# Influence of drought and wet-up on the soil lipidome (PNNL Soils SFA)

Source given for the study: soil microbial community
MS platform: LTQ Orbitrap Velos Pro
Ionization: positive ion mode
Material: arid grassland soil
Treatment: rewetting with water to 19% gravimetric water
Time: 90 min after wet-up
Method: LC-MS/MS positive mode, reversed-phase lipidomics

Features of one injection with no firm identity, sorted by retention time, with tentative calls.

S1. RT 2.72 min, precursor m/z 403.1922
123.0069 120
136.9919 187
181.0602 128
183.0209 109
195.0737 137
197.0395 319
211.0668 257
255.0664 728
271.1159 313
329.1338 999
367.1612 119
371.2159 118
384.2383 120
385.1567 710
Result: Tentative composition C17H32NaO9+. This scan alone may not settle the call.

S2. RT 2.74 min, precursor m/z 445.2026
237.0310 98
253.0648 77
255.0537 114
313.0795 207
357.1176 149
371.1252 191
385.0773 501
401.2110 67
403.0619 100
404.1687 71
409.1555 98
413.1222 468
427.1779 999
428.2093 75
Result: Ion formula C19H34NaO10+; adduct and structure open. This scan alone may not settle the call. Much of the strong signal is not assigned to this ion.

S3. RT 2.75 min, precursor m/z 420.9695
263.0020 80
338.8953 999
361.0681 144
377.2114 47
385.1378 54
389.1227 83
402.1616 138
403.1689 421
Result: Likely inorganic or metal-containing ion. This scan alone may not settle the call.

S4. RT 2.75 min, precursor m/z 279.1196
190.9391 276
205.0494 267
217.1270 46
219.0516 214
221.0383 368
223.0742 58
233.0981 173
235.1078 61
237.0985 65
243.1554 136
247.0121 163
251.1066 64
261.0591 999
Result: Tentative composition C13H20NaO5+. This scan alone may not settle the call. Much of the strong signal is not assigned to this ion.

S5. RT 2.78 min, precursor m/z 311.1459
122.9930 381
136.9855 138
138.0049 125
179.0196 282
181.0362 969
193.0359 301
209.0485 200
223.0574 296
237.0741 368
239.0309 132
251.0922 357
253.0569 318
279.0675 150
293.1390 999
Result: Tentative composition C14H24NaO6+. This scan alone may not settle the call. Much of the strong signal is not assigned to this ion.

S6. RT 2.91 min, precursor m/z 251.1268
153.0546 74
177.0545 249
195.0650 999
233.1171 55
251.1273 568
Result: Tentative composition C14H19O4+. This scan alone may not settle the call.

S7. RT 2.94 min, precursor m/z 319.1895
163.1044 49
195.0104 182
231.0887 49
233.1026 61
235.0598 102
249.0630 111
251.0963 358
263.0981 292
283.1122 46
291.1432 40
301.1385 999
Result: Ion formula C19H27O4+; adduct and structure open. This scan alone may not settle the call. Much of the strong signal is not assigned to this ion.

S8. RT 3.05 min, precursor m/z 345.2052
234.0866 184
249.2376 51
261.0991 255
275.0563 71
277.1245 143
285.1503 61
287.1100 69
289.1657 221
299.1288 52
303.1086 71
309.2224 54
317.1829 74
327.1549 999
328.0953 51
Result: Ion formula C21H29O4+; adduct and structure open. This scan alone may not settle the call. Much of the strong signal is not assigned to this ion.

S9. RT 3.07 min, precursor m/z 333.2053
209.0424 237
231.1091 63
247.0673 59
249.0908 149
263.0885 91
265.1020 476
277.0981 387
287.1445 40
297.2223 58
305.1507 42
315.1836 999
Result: Ion formula C20H29O4+; adduct and structure open. This scan alone may not settle the call. Much of the strong signal is not assigned to this ion.

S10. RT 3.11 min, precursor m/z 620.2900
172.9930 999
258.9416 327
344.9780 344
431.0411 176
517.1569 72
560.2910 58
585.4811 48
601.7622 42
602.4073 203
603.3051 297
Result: Tentative composition C28H46NO14+. This scan alone may not settle the call. Much of the strong signal is not assigned to this ion.

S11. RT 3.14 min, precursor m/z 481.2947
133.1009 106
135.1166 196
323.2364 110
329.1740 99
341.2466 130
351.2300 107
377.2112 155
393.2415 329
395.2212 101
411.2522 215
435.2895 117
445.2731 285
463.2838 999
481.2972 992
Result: Formula candidates: C30H41O5+ (score 0.89, explains 93%). If C30H41O5+: peaks explained: 463.2838 C30H39O4+, 445.2731 C30H37O3+, 411.2522 C26H35O4+, 393.2415 C26H33O3+. Precursor loses H2O to 463.2838, 2 H2O to 445.2731, CH2O2 to 435.2895.

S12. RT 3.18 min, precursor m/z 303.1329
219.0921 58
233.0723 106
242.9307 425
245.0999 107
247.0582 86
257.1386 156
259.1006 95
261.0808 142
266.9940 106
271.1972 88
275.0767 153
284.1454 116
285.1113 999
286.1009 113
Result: Tentative composition C16H19N2O4+. This scan alone may not settle the call. Much of the strong signal is not assigned to this ion.

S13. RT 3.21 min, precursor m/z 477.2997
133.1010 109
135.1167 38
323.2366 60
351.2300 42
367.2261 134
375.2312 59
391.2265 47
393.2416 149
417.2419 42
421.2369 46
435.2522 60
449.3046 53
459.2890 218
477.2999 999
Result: Formula candidates: C31H41O4+ (score 0.87, explains 100%). Precursor loses H2O to 459.2890, CO to 449.3046, C3H6 to 435.2522, C4H8 to 421.2369. Low-mass fragments fit 135.1167 C10H15+, 133.1010 C10H13+.

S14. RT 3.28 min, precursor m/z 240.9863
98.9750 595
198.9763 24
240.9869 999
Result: Likely inorganic or metal-containing ion.

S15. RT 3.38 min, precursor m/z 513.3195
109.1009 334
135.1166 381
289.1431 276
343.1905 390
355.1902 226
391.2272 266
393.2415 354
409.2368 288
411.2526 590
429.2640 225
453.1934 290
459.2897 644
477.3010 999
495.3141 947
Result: Peaks explained: 459.2897 C31H39O3+, 411.2526 C26H35O4+, 393.2415 C26H33O3+, 343.1905 C21H27O4+, 135.1166 C10H15+, 109.1009 C8H13+. C31H45O6+; most likely C31H44O6 as [M+H]+. No structure assigned.

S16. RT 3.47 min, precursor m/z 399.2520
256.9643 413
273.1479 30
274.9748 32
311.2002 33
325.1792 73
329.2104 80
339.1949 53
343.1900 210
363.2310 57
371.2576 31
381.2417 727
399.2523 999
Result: C25H35O4+; most likely C25H34O4 as [M+H]+. No structure assigned.
Candidates for C25H34O4 [M+H]+, with the chance of each: C=C(C)C1CC23C(=O)C(C(=O)C(C)C)=C(O)C(CC=C(C)C)(CC2C1(C)C)C3=O, p=0.14 | CC(C)=CCC1(CC=C(C)C)C(=O)C(C(=O)C(C)C)=C(O)C2=C1OC(C)(C)C=C2, p=0.05 | other, p=0.81

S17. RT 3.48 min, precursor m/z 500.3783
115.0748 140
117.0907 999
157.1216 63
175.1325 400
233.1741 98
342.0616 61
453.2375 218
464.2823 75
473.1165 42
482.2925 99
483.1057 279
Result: Fragments: 175.1325 C9H19O3+, 117.0907 C6H13O2+. [M+NH4]+ of C24H50O9, probably PPG (8), CC(O)COC(C)COC(C)COC(C)COC(C)COC(C)COC(C)COC(C)CO. Likely class: Organooxygen compounds.
Candidates for C24H50O9 [M+NH4]+, with the chance of each: PPG (8), CC(O)COC(C)COC(C)COC(C)COC(C)COC(C)COC(C)COC(C)CO, p=0.87 | other, p=0.13

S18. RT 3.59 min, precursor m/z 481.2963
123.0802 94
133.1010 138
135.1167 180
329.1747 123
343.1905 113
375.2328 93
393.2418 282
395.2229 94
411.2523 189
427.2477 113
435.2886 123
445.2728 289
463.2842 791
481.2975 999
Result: Low-mass fragments fit 135.1167 C10H15+, 133.1010 C10H13+, 123.0802 C8H11O+.

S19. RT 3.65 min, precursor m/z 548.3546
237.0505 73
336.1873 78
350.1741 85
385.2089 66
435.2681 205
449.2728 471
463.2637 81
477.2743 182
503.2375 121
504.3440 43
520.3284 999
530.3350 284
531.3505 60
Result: Tentative composition C27H46N7O5+. This scan alone may not settle the call.

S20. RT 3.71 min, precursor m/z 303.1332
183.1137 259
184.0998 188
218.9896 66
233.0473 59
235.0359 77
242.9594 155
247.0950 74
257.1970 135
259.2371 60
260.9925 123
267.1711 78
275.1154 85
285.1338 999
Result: Tentative composition C16H19N2O4+. This scan alone may not settle the call. Much of the strong signal is not assigned to this ion.

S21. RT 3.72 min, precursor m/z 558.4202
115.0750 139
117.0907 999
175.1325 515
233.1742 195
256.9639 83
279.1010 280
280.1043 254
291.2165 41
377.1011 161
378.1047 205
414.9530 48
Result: [M+NH4]+ of C27H56O10, probably PPG (9), CC(O)COC(C)COC(C)COC(C)COC(C)COC(C)COC(C)COC(C)COC(C)CO.
Candidates for C27H56O10 [M+NH4]+, with the chance of each: PPG (9), CC(O)COC(C)COC(C)COC(C)COC(C)COC(C)COC(C)COC(C)COC(C)CO, p=0.76 | other, p=0.24

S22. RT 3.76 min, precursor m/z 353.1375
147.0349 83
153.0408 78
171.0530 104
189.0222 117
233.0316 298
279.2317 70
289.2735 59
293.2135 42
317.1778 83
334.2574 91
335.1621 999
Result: Ion formula C21H21O5+; adduct and structure open. This scan alone may not settle the call. Much of the strong signal is not assigned to this ion.

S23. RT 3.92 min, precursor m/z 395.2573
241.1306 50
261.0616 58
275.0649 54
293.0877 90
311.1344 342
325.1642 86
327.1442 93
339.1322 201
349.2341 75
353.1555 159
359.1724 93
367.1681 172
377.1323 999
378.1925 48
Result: Ion formula C26H35O3+; adduct and structure open. This ion alone may not settle the call. Much of the strong signal is not assigned to this ion.

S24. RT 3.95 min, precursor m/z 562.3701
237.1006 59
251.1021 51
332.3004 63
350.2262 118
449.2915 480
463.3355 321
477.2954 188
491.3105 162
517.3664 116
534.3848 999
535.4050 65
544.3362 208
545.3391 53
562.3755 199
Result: Tentative composition C28H48N7O5+. This scan alone may not settle the call.

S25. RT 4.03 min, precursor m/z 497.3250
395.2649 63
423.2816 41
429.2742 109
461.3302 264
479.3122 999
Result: Ion formula C31H45O5+; adduct and structure open. This scan alone may not settle the call.

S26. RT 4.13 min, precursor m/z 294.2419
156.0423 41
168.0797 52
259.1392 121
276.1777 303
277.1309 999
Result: Ion formula C18H32NO2+; adduct and structure open. This scan alone may not settle the call. Much of the strong signal is not assigned to this ion.

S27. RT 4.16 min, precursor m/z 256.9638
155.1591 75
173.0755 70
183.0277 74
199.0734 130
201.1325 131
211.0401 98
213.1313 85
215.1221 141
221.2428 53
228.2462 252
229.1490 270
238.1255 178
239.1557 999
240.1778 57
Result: Likely inorganic or metal-containing ion. This scan alone may not settle the call.

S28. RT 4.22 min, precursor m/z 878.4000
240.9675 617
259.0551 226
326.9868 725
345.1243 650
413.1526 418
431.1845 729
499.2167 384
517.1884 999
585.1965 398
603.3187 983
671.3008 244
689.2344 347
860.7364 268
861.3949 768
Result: Tentative composition C40H64NO20+. This ion alone may not settle the call.

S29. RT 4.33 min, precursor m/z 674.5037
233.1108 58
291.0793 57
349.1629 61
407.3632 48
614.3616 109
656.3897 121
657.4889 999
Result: Ion formula C33H72NO12+; adduct and structure open. This scan alone may not settle the call. Much of the strong signal is not assigned to this ion.
